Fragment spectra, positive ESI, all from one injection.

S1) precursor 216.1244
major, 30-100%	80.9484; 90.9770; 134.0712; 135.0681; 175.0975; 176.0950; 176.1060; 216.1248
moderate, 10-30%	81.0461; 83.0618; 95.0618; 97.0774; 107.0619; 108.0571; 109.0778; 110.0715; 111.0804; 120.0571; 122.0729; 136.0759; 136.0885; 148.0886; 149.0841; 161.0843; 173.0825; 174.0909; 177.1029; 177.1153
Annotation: Tentative composition C11H14N5+. This spectrum alone may not be enough to confirm it. Retention time: 7.5 min.

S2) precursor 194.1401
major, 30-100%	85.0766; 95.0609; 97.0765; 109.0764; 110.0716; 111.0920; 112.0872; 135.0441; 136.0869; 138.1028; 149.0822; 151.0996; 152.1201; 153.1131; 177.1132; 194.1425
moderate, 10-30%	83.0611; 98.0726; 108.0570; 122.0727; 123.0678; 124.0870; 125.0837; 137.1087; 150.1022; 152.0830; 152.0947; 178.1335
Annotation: Precursor loses NH3 to 177.1132, C2H7N to 149.0822. Low-mass fragments fit 153.1131 C7H13N4+, 149.0822 C7H9N4+, 136.0869 C7H10N3+, 111.0920 C6H11N2+, 97.0765 C5H9N2+. Retention time: 7.3 min.

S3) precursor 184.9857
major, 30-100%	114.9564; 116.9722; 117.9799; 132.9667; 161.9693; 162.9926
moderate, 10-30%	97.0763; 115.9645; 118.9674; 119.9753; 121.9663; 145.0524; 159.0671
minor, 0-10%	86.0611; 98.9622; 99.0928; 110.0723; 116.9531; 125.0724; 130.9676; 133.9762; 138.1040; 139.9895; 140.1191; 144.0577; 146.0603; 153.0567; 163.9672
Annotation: Reads as inorganic or metal-containing ion. Estimated probability 0.80. Retention time: 7.3 min.

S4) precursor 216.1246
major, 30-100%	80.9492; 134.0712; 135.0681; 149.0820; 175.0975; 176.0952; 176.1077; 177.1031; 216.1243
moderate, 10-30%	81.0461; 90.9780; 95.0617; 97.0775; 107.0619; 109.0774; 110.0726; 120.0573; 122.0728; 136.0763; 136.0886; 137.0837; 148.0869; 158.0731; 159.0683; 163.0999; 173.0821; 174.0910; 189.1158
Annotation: Tentative composition C11H14N5+. This spectrum alone may not be enough to confirm it. Retention time: 7.3 min.

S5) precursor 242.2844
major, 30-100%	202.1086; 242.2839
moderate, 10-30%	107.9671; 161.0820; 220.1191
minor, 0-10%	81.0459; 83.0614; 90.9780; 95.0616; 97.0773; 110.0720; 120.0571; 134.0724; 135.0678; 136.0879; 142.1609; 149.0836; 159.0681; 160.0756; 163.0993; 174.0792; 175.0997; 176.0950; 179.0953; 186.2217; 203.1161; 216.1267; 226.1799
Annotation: Precursor loses C4H8 to 186.2217. Tentative composition C16H36N+. Retention time: 7.3 min.

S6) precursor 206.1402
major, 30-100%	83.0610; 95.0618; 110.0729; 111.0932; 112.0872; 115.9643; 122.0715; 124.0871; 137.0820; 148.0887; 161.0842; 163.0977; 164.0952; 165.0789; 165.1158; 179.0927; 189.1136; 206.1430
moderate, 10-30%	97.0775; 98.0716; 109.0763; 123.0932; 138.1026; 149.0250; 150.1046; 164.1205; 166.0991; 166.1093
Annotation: Precursor loses NH3 to 189.1136. Low-mass fragments fit 163.0977 C8H11N4+, 137.0820 C6H9N4+, 124.0871 C6H10N3+, 122.0715 C6H8N3+, 83.0610 C4H7N2+. Retention time: 7.4 min.

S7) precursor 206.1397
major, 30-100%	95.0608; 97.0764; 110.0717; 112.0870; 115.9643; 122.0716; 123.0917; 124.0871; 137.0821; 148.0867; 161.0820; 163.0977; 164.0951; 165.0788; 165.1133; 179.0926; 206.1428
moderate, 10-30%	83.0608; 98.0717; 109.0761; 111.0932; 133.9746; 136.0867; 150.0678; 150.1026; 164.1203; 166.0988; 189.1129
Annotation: Precursor loses NH3 to 189.1129, C2H7N to 161.0820. Candidate ion formulas, none certain: C10H16N5+ 0.84. Assuming C10H16N5+: fragments: 165.1133 C8H13N4+, 163.0977 C8H11N4+, 148.0867 C8H10N3+, 137.0821 C6H9N4+, 124.0871 C6H10N3+, 122.0716 C6H8N3+. Retention time: 7.3 min.

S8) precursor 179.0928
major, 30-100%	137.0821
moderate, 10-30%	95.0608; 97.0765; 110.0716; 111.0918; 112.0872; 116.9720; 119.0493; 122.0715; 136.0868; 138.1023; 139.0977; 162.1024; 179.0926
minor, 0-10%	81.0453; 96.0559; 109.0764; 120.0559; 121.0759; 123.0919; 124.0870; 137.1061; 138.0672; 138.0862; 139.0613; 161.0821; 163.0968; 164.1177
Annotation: Precursor loses C2H2O to 137.0821, HNCO to 136.0868. Ion C8H11N4O+, likely [M+H]+ of C8H10N4O; structure open. Estimated probability 0.83. Retention time: 7.4 min.

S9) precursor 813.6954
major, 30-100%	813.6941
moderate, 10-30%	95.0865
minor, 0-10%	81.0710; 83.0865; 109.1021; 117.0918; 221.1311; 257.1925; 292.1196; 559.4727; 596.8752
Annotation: Tentative composition C52H93O6+. Retention time: 7.5 min.

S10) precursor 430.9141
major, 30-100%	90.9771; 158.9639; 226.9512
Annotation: Reads as salt cluster ion (C6H6O12Na7+). Estimated probability 0.84. Retention time: 7.5 min.

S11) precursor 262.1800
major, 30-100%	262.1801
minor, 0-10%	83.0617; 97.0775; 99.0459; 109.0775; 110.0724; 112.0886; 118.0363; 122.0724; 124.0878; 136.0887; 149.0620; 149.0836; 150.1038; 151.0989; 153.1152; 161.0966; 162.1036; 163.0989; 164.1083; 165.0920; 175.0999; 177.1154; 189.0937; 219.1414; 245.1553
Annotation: Tentative composition C16H24NO2+. Estimated probability 0.81. Retention time: 7.4 min.

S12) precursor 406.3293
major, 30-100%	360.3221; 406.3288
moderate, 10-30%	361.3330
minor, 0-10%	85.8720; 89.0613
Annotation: Tentative composition C23H45NNaO3+. This scan alone may not settle the call. Estimated probability 0.83. Retention time: 7.4 min.
Structure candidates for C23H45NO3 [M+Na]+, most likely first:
Serinolamide A, CCCCCCCCCCCCCC=CCCC(=O)N(C)C(CO)COC: 0.13
11-(dodecanoylamino)undecanoic acid, CCCCCCCCCCCC(=O)NCCCCCCCCCCC(=O)O: 0.03
not listed: 0.84

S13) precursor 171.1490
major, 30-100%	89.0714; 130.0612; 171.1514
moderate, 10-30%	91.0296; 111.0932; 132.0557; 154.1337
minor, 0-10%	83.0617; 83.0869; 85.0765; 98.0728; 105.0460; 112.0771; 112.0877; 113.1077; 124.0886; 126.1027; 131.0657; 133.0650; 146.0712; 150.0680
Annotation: Low-mass fragments fit 126.1027 C6H12N3+, 113.1077 C6H13N2+, 89.0714 C3H9N2O+, 85.0765 C4H9N2+. Retention time: 7.3 min.

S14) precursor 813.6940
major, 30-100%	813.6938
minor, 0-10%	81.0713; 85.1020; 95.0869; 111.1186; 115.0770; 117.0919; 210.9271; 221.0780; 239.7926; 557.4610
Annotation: Tentative composition C52H93O6+. This scan alone may not settle the call. Retention time: 7.4 min.

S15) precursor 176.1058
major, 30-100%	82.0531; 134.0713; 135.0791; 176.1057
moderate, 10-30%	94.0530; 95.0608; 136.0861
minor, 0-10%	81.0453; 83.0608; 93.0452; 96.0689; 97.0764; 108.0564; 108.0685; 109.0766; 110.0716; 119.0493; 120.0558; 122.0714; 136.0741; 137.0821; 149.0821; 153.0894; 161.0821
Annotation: Low-mass fragments fit 161.0821 C8H9N4+, 137.0821 C6H9N4+, 134.0713 C7H8N3+, 122.0714 C6H8N3+, 120.0558 C6H6N3+. Retention time: 7.3 min.

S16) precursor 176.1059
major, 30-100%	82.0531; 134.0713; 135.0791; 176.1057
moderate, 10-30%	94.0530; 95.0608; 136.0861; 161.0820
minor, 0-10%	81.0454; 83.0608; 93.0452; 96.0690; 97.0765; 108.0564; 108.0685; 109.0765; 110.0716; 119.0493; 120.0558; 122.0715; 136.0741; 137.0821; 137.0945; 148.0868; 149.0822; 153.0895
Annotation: Tentative composition C11H14NO+. This spectrum alone may not be enough to confirm it. Retention time: 7.4 min.

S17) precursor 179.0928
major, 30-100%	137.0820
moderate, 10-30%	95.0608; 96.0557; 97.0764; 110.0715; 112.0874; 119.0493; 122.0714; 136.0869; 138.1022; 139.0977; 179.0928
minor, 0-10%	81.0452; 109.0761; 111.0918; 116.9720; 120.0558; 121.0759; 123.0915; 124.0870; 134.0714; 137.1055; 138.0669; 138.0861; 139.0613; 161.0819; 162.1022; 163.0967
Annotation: Precursor loses C2H2O to 137.0820, HNCO to 136.0869. Ion C8H11N4O+, likely [M+H]+ of C8H10N4O; structure open. Estimated probability 0.83. Retention time: 7.5 min.

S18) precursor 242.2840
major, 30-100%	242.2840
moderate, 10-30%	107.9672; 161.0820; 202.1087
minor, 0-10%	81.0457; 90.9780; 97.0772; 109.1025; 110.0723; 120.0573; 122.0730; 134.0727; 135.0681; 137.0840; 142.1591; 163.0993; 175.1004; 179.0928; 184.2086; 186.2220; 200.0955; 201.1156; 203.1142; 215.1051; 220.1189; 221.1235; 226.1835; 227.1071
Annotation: Precursor loses C4H8 to 186.2220. Main product ions: 186.2220 C12H28N+, 142.1591 C9H20N+. Tentative composition C16H36N+. Retention time: 7.4 min.

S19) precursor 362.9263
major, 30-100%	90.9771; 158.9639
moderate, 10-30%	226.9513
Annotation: Reads as salt cluster ion (C5H5O10Na6+). Estimated probability 0.94. Retention time: 7.4 min.

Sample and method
Species named by the depositors: Bike
Acquired on: Q Exactive
Preparation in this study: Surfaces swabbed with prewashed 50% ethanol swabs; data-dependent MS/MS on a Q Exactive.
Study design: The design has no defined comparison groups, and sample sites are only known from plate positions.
This injection: setting: bike and helmet surfaces; extract: 50% ethanol swab; material: swab of bike, helmet or lock surface
Data set: Wide MS Course Human Habitat Group 1
